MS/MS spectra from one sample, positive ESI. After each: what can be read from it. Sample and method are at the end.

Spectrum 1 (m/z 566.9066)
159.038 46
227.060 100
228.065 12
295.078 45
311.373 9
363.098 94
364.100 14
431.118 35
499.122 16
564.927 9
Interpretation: Reads as inorganic or metal-containing ion. A better scan would help confirm this. Confidence 0.66. Retention time: 12.1 min.

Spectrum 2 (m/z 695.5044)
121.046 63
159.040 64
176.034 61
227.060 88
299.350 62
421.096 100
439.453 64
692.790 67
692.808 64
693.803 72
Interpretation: Tentative composition C38H73NaO7P+. Another ion of the same compound would help confirm this. Retention time: 12.0 min.

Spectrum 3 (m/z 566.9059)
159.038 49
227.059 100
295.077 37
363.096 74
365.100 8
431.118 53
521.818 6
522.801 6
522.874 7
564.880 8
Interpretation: Reads as inorganic or metal-containing ion. A better scan would help confirm this. Confidence 0.73. Retention time: 12.1 min.

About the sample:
Species: Cyanobacteria
Acquired on: maXis
Preparation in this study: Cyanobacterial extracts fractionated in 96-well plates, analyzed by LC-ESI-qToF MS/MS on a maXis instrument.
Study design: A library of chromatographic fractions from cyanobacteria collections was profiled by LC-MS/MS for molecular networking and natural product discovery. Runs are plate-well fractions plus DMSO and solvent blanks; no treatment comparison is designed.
Method: LC-ESI-qToF MS/MS, maXis
Title: Cyanobacteria
